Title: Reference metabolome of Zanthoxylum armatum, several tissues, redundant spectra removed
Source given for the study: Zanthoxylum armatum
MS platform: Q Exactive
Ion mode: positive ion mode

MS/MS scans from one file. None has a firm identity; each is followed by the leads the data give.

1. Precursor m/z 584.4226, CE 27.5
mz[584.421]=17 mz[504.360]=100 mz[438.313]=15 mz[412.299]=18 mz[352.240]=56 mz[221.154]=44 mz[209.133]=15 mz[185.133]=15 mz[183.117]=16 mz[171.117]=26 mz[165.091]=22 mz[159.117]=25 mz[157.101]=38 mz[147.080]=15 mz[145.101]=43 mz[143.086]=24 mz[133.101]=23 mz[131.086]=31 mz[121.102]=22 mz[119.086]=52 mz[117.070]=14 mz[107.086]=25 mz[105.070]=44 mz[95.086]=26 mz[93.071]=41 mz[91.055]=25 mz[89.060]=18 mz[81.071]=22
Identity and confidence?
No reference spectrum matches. No formula scored well. Low-mass fragments fit 171.117 C13H15+, 159.117 C12H15+, 157.101 C12H13+, 147.080 C10H11O+, 145.101 C11H13+, 143.086 C11H11+, 133.101 C10H13+, 131.086 C10H11+, 121.102 C9H13+, 119.086 C9H11+, 117.070 C9H9+, 107.086 C8H11+, 105.070 C8H9+, 95.086 C7H11+, 93.071 C7H9+, 91.055 C7H7+, 89.060 C4H9O2+, 81.071 C6H9+.

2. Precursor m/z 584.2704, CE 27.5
mz[584.268]=45(C28H42NO12+ (precursor)) mz[498.269]=4 mz[336.217]=100(C19H30NO4+) mz[318.206]=3 mz[280.155]=3 mz[261.185]=6(C17H25O2+) mz[243.174]=5(C17H23O+) mz[205.086]=6(C12H13O3+) mz[161.096]=9(C11H13O+) mz[159.081]=3 mz[135.081]=6(C9H11O+) mz[128.071]=89(C6H10NO2+) mz[127.039]=5(C6H7O3+) mz[109.029]=5(C6H5O2+) mz[105.070]=4 mz[100.076]=3 mz[97.029]=4 mz[95.050]=5(C6H7O+) mz[91.055]=3 mz[88.040]=5(C3H6NO2+) mz[87.008]=4(C3H3O3+) mz[85.029]=7(C4H5O2+) mz[82.066]=11(C5H8N+) mz[81.034]=6(C5H5O+) mz[70.066]=5(C4H8N+) mz[69.071]=3 mz[69.034]=6(C4H5O+) mz[67.055]=3
What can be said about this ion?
C28H42NO12+; most likely C28H41NO12 as [M+H]+. No structure assigned.

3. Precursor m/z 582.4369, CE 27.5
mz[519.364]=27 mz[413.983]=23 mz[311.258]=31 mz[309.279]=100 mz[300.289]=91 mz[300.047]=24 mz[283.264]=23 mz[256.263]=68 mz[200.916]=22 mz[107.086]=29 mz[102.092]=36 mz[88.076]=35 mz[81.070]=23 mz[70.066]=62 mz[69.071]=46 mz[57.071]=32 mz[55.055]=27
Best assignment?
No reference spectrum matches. No formula scored well. Low-mass fragments fit 107.086 C8H11+, 102.092 C5H12NO+, 88.076 C4H10NO+, 81.070 C6H9+.

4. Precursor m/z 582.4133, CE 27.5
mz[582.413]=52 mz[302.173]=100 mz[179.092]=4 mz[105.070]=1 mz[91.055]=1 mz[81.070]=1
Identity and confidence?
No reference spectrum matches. Ranked ion formulas (unconfirmed): C29H61NO8P+ 0.83. If right, neutral C29H60NO8P, [M+H]+.

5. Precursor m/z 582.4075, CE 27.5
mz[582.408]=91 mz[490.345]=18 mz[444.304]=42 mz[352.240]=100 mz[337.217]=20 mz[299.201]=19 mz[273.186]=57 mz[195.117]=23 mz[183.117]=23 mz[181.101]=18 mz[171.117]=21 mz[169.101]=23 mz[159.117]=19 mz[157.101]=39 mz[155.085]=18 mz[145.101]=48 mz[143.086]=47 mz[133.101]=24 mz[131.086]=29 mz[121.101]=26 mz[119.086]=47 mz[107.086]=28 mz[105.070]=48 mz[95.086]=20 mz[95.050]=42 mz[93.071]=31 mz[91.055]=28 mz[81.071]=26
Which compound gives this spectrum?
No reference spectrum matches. No formula scored well. Low-mass fragments fit 169.101 C13H13+, 159.117 C12H15+, 157.101 C12H13+, 155.085 C12H11+, 145.101 C11H13+, 143.086 C11H11+, 133.101 C10H13+, 131.086 C10H11+, 121.101 C9H13+, 119.086 C9H11+, 107.086 C8H11+, 105.070 C8H9+, 95.086 C7H11+, 95.050 C6H7O+, 93.071 C7H9+, 91.055 C7H7+.

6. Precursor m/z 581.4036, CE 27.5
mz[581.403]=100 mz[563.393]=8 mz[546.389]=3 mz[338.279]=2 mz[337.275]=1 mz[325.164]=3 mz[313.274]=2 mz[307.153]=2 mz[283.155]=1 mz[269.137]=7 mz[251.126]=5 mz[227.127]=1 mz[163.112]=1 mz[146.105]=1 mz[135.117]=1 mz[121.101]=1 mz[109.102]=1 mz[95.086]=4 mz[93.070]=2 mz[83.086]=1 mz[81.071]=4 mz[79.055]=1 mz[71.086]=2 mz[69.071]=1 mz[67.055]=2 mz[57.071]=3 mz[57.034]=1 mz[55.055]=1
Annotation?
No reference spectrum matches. Ranked ion formulas (unconfirmed): C31H58NaO8+ 0.27. Low-mass fragments fit 163.112 C11H15O+, 135.117 C10H15+, 121.101 C9H13+, 109.102 C8H13+, 95.086 C7H11+, 93.070 C7H9+, 81.071 C6H9+.

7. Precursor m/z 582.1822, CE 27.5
mz[582.183]=25(C26H32NO14+ (precursor)) mz[564.173]=5(C26H30NO13+ loss of H2O) mz[358.129]=100(C19H20NO6+) mz[341.102]=65(C19H17O6+) mz[340.118]=26(C19H18NO5+) mz[326.078]=7 mz[323.091]=30(C19H15O5+) mz[313.107]=17(C18H17O5+) mz[309.074]=10 mz[308.066]=13 mz[290.057]=8 mz[281.081]=15(C17H13O4+) mz[280.073]=8 mz[279.065]=6 mz[266.058]=6 mz[265.049]=7(C16H9O4+) mz[263.071]=25(C17H11O3+) mz[262.063]=32(C17H10O3+•) mz[253.086]=6(C16H13O3+) mz[252.078]=6 mz[251.070]=5(C16H11O3+) mz[235.076]=24(C16H11O2+) mz[234.067]=9 mz[221.060]=6(C15H9O2+) mz[207.081]=12(C15H11O+) mz[167.071]=21(C9H11O3+) mz[127.040]=5(C6H7O3+) mz[123.045]=5(C7H7O2+)
Which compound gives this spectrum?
Best ion formula, uncertain: C26H32NO14+.

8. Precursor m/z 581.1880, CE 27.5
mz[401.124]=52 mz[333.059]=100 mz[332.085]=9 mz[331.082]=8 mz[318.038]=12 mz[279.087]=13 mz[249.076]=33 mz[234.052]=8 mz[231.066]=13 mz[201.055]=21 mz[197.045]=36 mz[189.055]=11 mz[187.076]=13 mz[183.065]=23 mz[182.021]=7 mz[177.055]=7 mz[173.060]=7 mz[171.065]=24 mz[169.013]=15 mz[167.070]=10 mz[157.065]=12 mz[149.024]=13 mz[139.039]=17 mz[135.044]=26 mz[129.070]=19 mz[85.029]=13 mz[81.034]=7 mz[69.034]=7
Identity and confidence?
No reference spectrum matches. Ranked ion formulas (unconfirmed): C28H29N4O10+ 0.18. Low-mass fragments fit 139.039 C7H7O3+, 129.070 C10H9+, 85.029 C4H5O2+.

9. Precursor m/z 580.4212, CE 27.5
mz[545.384]=79(C33H53O6+ loss of H2O + NH3) mz[337.274]=100(C21H37O3+) mz[283.154]=81(C15H23O5+) mz[227.128]=80(C12H19O4+) mz[181.123]=10(C11H17O2+) mz[163.112]=59(C11H15O+) mz[145.101]=25(C11H13+) mz[135.117]=45(C10H15+) mz[121.101]=15(C9H13+) mz[119.086]=13(C9H11+) mz[117.070]=11(C9H9+) mz[109.102]=12(C8H13+) mz[107.086]=29(C8H11+) mz[107.050]=8(C7H7O+) mz[105.070]=12(C8H9+) mz[97.102]=6(C7H13+) mz[97.065]=6(C6H9O+) mz[95.086]=55(C7H11+) mz[95.050]=7(C6H7O+) mz[93.071]=44(C7H9+) mz[91.055]=14(C7H7+) mz[83.086]=18(C6H11+) mz[81.071]=48(C6H9+) mz[79.055]=31(C6H7+) mz[69.071]=22(C5H9+) mz[67.055]=47(C5H7+) mz[57.034]=12(C3H5O+) mz[55.055]=22(C4H7+)
Best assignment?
Best ion formula, uncertain: C33H58NO7+.

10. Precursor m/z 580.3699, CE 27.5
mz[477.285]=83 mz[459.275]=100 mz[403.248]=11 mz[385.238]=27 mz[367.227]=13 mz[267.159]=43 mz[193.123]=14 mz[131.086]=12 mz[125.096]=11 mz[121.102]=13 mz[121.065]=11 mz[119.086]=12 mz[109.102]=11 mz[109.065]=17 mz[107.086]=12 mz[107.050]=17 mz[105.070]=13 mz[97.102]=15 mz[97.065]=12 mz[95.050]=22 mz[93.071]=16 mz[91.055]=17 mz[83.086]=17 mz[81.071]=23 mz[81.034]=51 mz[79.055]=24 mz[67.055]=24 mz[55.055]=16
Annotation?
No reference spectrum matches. No formula scored well. Low-mass fragments fit 131.086 C10H11+, 125.096 C8H13O+, 121.102 C9H13+, 121.065 C8H9O+, 119.086 C9H11+, 109.102 C8H13+, 109.065 C7H9O+, 107.086 C8H11+, 107.050 C7H7O+, 105.070 C8H9+, 97.102 C7H13+, 97.065 C6H9O+, 95.050 C6H7O+, 93.071 C7H9+, 91.055 C7H7+, 83.086 C6H11+, 81.034 C5H5O+.

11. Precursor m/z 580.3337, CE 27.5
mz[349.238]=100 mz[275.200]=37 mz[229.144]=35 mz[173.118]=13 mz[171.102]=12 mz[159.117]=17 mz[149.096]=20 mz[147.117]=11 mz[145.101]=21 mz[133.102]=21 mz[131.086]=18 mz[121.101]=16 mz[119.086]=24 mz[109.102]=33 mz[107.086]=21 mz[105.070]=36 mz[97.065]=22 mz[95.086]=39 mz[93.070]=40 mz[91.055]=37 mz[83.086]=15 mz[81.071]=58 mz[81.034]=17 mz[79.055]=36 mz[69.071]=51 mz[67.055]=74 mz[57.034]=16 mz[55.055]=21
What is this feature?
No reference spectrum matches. No formula scored well. Low-mass fragments fit 173.118 C9H17O3+, 171.102 C9H15O3+, 159.117 C12H15+, 149.096 C10H13O+, 147.117 C11H15+, 145.101 C11H13+, 133.102 C10H13+, 131.086 C10H11+, 121.101 C9H13+, 119.086 C9H11+, 109.102 C8H13+, 107.086 C8H11+, 105.070 C8H9+, 97.065 C6H9O+, 95.086 C7H11+, 93.070 C7H9+, 91.055 C7H7+, 83.086 C6H11+, 81.034 C5H5O+, 79.055 C6H7+.

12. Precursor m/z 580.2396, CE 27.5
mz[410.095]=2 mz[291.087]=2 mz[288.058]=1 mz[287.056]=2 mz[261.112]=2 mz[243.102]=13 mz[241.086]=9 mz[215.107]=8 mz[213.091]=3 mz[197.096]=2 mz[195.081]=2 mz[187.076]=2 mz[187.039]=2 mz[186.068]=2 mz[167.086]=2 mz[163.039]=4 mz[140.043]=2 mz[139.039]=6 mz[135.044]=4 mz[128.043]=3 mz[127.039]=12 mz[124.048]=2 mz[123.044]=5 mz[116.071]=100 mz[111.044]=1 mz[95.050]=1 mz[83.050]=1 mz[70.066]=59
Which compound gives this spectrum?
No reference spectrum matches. No formula scored well. Low-mass fragments fit 139.039 C7H7O3+, 127.039 C6H7O3+, 123.044 C7H7O2+, 116.071 C5H10NO2+.

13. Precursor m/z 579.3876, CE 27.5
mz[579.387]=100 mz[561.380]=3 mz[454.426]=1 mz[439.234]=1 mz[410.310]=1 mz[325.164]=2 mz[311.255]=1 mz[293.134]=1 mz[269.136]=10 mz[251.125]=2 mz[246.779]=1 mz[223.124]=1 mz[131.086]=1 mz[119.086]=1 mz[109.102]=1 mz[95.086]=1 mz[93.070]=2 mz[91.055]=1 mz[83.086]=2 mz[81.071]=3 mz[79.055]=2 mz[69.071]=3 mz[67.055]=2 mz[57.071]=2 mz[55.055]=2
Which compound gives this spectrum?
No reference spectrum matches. No formula scored well. Low-mass fragments fit 131.086 C10H11+, 119.086 C9H11+, 109.102 C8H13+, 95.086 C7H11+, 93.070 C7H9+, 91.055 C7H7+, 83.086 C6H11+, 81.071 C6H9+, 79.055 C6H7+.

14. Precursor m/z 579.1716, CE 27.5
mz[433.114]=19(C21H21O10+ loss of C6H10O4) mz[271.060]=100(C15H11O5+) mz[153.018]=2 mz[129.055]=1 mz[119.049]=1 mz[85.029]=4(C4H5O2+) mz[71.050]=3
What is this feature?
[M+H]+ of C27H30O14; a weak lead is Rhoifolin, CC1OC(OC2C(Oc3cc(O)c4c(=O)cc(-c5ccc(O)cc5)oc4c3)OC(CO)C(O)C2O)C(O)C(O)C1O or something close to it. Likely class: Flavonoids.

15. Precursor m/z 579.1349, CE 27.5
mz[579.135]=4(C26H27O15+ (precursor)) mz[493.133]=2 mz[331.081]=100(C17H15O7+) mz[316.058]=3 mz[315.050]=18(C16H11O7+) mz[299.055]=3 mz[298.047]=2 mz[297.040]=1 mz[287.055]=6(C15H11O6+) mz[271.060]=1 mz[270.053]=1 mz[269.045]=1 mz[165.055]=2 mz[165.019]=1 mz[153.018]=2 mz[139.039]=4 mz[127.039]=1
What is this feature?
[M+H]+ of C26H26O15; probably tricin 7-(6-malonylglucoside), COc1cc(-c2cc(=O)c3c(O)cc(OC4OC(COC(=O)CC(=O)O)C(O)C(O)C4O)cc3o2)cc(OC)c1O or a near isomer.
Possible structures (probability): COc1cc(-c2[o+]c3cc(O)cc(O)c3cc2OC2OC(COC(=O)CC(=O)O)C(O)C(O)C2O)cc(OC)c1O as [M]+: 19%; tricin 7-(6-malonylglucoside), COc1cc(-c2cc(=O)c3c(O)cc(OC4OC(COC(=O)CC(=O)O)C(O)C(O)C4O)cc3o2)cc(OC)c1O as [M+H]+: 10%; other: 71%

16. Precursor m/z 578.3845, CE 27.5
mz[560.373]=30(C36H50NO4+ loss of H2O) mz[542.364]=20(C36H48NO3+ loss of 2 H2O) mz[490.331]=52(C32H44NO3+ loss of C4H8O2) mz[424.247]=18 mz[354.206]=24(C22H28NO3+) mz[255.137]=16 mz[241.122]=19(C16H17O2+) mz[239.107]=16(C16H15O2+) mz[227.106]=31(C15H15O2+) mz[215.107]=22(C14H15O2+) mz[208.133]=34(C12H18NO2+) mz[201.092]=21(C13H13O2+) mz[187.076]=33(C12H11O2+) mz[183.080]=17(C13H11O+) mz[151.075]=19(C9H11O2+) mz[137.060]=49(C8H9O2+) mz[131.086]=65(C10H11+) mz[109.102]=18(C8H13+) mz[105.070]=23(C8H9+) mz[95.086]=25(C7H11+) mz[93.070]=18(C7H9+) mz[91.055]=38(C7H7+) mz[81.071]=71(C6H9+) mz[79.055]=41(C6H7+) mz[72.082]=100(C4H10N+) mz[69.071]=30(C5H9+) mz[67.055]=35(C5H7+) mz[55.055]=23(C4H7+)
Annotation?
Best ion formula, uncertain: C36H52NO5+.

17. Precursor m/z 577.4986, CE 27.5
mz[577.505]=39(C40H65O2+ (precursor)) mz[559.488]=33(C40H63O+ loss of H2O) mz[177.164]=18(C13H21+) mz[175.149]=22(C13H19+) mz[173.133]=16(C13H17+) mz[161.133]=27(C12H17+) mz[159.117]=27(C12H15+) mz[149.133]=36(C11H17+) mz[147.117]=32(C11H15+) mz[145.101]=26(C11H13+) mz[135.117]=41(C10H15+) mz[133.101]=39(C10H13+) mz[123.117]=34(C9H15+) mz[121.102]=56(C9H13+) mz[119.086]=50(C9H11+) mz[111.117]=16(C8H15+) mz[109.102]=86(C8H13+) mz[107.086]=78(C8H11+) mz[105.070]=47(C8H9+) mz[95.086]=88(C7H11+) mz[93.071]=69(C7H9+) mz[91.055]=28(C7H7+) mz[83.086]=16(C6H11+) mz[81.071]=100(C6H9+) mz[79.055]=32(C6H7+) mz[69.071]=50(C5H9+) mz[67.055]=53(C5H7+) mz[55.055]=23(C4H7+)
Best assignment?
Best ion formula, uncertain: C40H65O2+.

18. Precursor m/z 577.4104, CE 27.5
mz[545.384]=77(C33H53O6+ loss of CH4O) mz[527.374]=91(C33H51O5+ loss of CH6O2) mz[267.159]=27(C15H23O4+) mz[227.128]=23(C12H19O4+) mz[159.117]=23(C12H15+) mz[157.101]=20(C12H13+) mz[147.117]=23(C11H15+) mz[145.102]=31(C11H13+) mz[135.117]=22(C10H15+) mz[133.102]=35(C10H13+) mz[131.086]=44(C10H11+) mz[121.102]=35(C9H13+) mz[119.086]=48(C9H11+) mz[117.070]=23(C9H9+) mz[109.102]=32(C8H13+) mz[107.086]=42(C8H11+) mz[105.070]=56(C8H9+) mz[97.102]=22(C7H13+) mz[95.086]=67(C7H11+) mz[93.071]=75(C7H9+) mz[91.055]=56(C7H7+) mz[83.086]=26(C6H11+) mz[81.071]=98(C6H9+) mz[81.034]=25(C5H5O+) mz[79.055]=67(C6H7+) mz[69.071]=35(C5H9+) mz[67.055]=100(C5H7+) mz[55.055]=43(C4H7+)
Which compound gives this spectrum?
C34H57O7+; most likely C34H56O7 as [M+H]+. No structure assigned.

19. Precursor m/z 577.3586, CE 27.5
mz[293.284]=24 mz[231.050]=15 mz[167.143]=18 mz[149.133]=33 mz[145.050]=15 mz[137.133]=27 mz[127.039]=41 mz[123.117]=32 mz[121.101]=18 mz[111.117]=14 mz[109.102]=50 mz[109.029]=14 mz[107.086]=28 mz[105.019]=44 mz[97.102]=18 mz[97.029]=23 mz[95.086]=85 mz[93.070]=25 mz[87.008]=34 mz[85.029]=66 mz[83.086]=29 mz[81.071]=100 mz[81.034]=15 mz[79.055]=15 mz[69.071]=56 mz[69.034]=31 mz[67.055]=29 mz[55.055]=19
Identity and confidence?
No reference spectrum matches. Ranked ion formulas (unconfirmed): C29H53O11+ 0.69. If right, neutral C29H52O11, [M+H]+. Under C29H53O11+: fragments: 293.284 C20H37O+, 231.050 C9H11O7+, 167.143 C11H19O+, 149.133 C11H17+, 145.050 C6H9O4+, 137.133 C10H17+, 127.039 C6H7O3+, 123.117 C9H15+, 121.101 C9H13+, 111.117 C8H15+, 109.102 C8H13+, 109.029 C6H5O2+, 107.086 C8H11+, 105.019 C3H5O4+, 97.102 C7H13+, 97.029 C5H5O2+, 95.086 C7H11+, 93.070 C7H9+, 87.008 C3H3O3+, 85.029 C4H5O2+, 83.086 C6H11+, 81.071 C6H9+, 81.034 C5H5O+, 79.055 C6H7+, 69.071 C5H9+, 69.034 C4H5O+, 67.055 C5H7+, 55.055 C4H7+.
